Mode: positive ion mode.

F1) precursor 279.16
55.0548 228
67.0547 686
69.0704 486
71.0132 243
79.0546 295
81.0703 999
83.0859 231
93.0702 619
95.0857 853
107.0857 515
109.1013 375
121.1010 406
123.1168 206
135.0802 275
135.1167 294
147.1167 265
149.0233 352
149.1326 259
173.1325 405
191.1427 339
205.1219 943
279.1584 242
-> Fragments with one fitting formula: 173.1325 C13H17+, 149.1326 C11H17+, 123.1168 C9H15+, 109.1013 C8H13+, 107.0857 C8H11+, 95.0857 C7H11+, 93.0702 C7H9+, 83.0859 C6H11+, 81.0703 C6H9+, 79.0546 C6H7+, 71.0132 C3H3O2+, 69.0704 C5H9+, 67.0547 C5H7+, 55.0548 C4H7+. Retention time: 276 s.

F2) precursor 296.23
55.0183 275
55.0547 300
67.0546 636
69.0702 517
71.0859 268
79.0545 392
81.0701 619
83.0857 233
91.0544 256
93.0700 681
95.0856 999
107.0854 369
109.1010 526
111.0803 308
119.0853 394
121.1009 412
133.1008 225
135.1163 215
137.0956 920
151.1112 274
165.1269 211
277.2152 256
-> Ion formula C18H31O3+; adduct and structure open. The selected precursor is its M+1 isotope peak. Retention time: 272 s.

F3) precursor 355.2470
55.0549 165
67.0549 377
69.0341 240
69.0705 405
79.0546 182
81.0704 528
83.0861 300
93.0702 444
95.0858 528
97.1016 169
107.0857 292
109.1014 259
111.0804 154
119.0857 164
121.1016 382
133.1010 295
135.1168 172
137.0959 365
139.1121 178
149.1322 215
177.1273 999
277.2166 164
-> Fragments with one fitting formula: 149.1322 C11H17+, 139.1121 C9H15O+, 119.0857 C9H11+, 109.1014 C8H13+, 107.0857 C8H11+, 97.1016 C7H13+, 95.0858 C7H11+, 93.0702 C7H9+, 83.0861 C6H11+, 81.0704 C6H9+, 79.0546 C6H7+, 69.0705 C5H9+, 69.0341 C4H5O+, 67.0549 C5H7+, 55.0549 C4H7+. Retention time: 274 s.

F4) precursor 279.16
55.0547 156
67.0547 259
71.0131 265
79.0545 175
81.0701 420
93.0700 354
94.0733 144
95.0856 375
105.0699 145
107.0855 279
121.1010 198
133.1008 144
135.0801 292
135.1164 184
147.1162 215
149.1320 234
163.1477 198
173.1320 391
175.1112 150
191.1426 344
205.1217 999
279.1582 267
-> Fragments with one fitting formula: 173.1320 C13H17+, 163.1477 C12H19+, 149.1320 C11H17+, 107.0855 C8H11+, 105.0699 C8H9+, 95.0856 C7H11+, 93.0700 C7H9+, 81.0701 C6H9+, 79.0545 C6H7+, 71.0131 C3H3O2+, 67.0547 C5H7+, 55.0547 C4H7+. Retention time: 272 s.

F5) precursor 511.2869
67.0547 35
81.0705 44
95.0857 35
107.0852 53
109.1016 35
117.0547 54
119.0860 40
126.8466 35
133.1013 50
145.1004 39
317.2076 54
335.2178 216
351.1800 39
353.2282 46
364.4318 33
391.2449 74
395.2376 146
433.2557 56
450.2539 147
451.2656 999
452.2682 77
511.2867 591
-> Fragments with one fitting formula: 117.0547 C5H9O3+, 107.0852 C8H11+. Retention time: 270 s.

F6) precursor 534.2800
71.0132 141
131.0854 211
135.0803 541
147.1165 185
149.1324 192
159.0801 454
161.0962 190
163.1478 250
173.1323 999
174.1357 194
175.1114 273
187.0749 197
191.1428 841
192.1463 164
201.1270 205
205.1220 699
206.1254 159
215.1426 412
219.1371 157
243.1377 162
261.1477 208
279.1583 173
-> Fragments with one fitting formula: 173.1323 C13H17+, 163.1478 C12H19+, 149.1324 C11H17+, 131.0854 C10H11+, 71.0132 C3H3O2+. Retention time: 276 s.

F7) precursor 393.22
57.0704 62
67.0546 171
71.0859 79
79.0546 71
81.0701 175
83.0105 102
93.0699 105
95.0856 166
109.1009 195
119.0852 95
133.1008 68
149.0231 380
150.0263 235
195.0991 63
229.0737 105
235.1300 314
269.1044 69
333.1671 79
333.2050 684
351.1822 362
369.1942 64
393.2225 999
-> Fragments with one fitting formula: 119.0852 C9H11+, 109.1009 C8H13+, 95.0856 C7H11+, 93.0699 C7H9+, 81.0701 C6H9+, 79.0546 C6H7+, 71.0859 C5H11+, 67.0546 C5H7+, 57.0704 C4H9+. Retention time: 273 s.

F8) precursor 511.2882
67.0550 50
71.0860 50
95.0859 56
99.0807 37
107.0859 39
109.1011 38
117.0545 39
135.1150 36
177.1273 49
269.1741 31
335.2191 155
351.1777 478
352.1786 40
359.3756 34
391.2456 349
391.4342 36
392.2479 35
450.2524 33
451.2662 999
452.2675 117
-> Fragments with one fitting formula: 95.0859 C7H11+, 71.0860 C5H11+, 67.0550 C5H7+. Retention time: 278 s.

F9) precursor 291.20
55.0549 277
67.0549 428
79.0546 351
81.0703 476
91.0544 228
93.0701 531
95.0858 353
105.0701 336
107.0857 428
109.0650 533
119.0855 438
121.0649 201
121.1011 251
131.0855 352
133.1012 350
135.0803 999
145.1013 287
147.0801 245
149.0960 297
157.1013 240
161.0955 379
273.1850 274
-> Fragments with one fitting formula: 91.0544 C7H7+, 81.0703 C6H9+, 79.0546 C6H7+, 67.0549 C5H7+, 55.0549 C4H7+. Often a marker: 91.0544 (benzyl or tropylium); isomers are possible. Retention time: 277 s.

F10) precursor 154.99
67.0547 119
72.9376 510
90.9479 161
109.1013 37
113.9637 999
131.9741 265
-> Likely inorganic or metal-containing ion. Retention time: 276 s.

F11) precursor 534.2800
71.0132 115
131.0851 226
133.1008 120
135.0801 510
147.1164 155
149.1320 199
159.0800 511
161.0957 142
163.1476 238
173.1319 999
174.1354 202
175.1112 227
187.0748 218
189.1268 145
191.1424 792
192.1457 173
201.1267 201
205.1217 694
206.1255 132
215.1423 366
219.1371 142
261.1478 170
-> Fragments with one fitting formula: 173.1319 C13H17+, 163.1476 C12H19+, 149.1320 C11H17+, 131.0851 C10H11+, 71.0132 C3H3O2+. Retention time: 272 s.

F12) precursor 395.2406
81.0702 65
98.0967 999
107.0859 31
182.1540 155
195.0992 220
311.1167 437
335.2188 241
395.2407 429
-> Fragments with one fitting formula: 98.0967 C6H12N+, 81.0702 C6H9+. Retention time: 278 s.

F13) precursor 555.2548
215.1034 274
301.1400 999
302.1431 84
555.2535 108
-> Not annotated. Retention time: 273 s.

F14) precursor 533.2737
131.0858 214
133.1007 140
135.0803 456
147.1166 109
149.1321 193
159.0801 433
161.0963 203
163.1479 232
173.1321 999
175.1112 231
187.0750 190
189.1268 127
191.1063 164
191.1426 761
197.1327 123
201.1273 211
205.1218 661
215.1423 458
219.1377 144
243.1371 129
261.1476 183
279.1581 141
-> Fragments with one fitting formula: 173.1321 C13H17+, 163.1479 C12H19+, 149.1321 C11H17+, 131.0858 C10H11+. Retention time: 275 s.

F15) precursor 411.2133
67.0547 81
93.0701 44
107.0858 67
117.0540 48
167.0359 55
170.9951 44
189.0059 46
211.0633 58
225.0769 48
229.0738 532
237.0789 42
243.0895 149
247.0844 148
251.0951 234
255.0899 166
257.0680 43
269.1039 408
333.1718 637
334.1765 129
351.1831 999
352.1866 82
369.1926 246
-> Fragments with one fitting formula: 107.0858 C8H11+, 67.0547 C5H7+. Retention time: 273 s.

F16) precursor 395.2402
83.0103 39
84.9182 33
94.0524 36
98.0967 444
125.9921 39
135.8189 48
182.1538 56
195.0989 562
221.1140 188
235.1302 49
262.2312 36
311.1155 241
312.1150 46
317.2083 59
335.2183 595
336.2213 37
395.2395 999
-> Fragments with one fitting formula: 98.0967 C6H12N+. Retention time: 275 s.

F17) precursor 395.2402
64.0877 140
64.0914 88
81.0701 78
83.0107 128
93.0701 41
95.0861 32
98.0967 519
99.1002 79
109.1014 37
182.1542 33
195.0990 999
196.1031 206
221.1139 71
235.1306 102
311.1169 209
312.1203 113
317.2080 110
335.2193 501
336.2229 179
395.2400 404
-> Fragments with one fitting formula: 98.0967 C6H12N+, 81.0701 C6H9+. Retention time: 276 s.

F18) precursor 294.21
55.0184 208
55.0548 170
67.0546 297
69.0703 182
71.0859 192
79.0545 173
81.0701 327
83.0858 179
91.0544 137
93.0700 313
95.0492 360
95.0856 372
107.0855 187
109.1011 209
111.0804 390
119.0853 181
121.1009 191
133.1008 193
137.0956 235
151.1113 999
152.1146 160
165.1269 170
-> Fragments with one fitting formula: 93.0700 C7H9+, 91.0544 C7H7+, 83.0858 C6H11+, 81.0701 C6H9+, 79.0545 C6H7+, 71.0859 C5H11+, 69.0703 C5H9+, 67.0546 C5H7+, 55.0548 C4H7+, 55.0184 C3H3O+. Retention time: 274 s.

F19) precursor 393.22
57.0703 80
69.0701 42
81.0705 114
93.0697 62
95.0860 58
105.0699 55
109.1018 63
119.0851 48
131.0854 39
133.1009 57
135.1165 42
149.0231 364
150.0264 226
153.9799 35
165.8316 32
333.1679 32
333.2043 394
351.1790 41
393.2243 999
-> Fragments with one fitting formula: 131.0854 C10H11+, 119.0851 C9H11+, 109.1018 C8H13+, 105.0699 C8H9+, 95.0860 C7H11+, 93.0697 C7H9+, 81.0705 C6H9+, 69.0701 C5H9+, 57.0703 C4H9+. Retention time: 276 s.

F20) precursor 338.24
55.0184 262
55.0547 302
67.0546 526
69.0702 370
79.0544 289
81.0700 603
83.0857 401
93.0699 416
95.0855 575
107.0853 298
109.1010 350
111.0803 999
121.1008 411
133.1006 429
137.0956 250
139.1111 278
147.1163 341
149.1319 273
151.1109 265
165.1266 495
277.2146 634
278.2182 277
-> Fragments with one fitting formula: 109.1010 C8H13+, 107.0853 C8H11+, 95.0855 C7H11+, 93.0699 C7H9+, 83.0857 C6H11+, 81.0700 C6H9+, 79.0544 C6H7+, 69.0702 C5H9+, 67.0546 C5H7+, 55.0547 C4H7+, 55.0184 C3H3O+. Retention time: 274 s.

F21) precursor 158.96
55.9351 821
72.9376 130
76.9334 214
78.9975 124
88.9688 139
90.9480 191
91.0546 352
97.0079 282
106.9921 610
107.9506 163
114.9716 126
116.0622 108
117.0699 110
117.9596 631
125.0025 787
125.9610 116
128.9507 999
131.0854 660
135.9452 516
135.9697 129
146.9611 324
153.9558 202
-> Likely inorganic or metal-containing ion. Retention time: 277 s.

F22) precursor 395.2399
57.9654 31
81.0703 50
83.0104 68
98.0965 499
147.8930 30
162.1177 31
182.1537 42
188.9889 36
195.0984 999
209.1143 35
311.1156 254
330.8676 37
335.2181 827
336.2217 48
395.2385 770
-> Fragments with one fitting formula: 98.0965 C6H12N+. Retention time: 272 s.

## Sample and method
Source: Euphorbiaceae
Instrument: Q-Exactive Plus
Preparation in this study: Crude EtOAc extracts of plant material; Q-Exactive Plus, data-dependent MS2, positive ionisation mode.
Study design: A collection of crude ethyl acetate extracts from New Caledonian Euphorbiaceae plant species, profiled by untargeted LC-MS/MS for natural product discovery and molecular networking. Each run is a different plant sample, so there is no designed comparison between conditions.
Run details: material: plant crude extract; setting: New Caledonia; method: Q-Exactive Plus, ddMS2, positive mode; extract: ethyl acetate
Project: New Caledonian Euphorbiaceae part1
Keywords: euphorbiaceae, new-caledonia
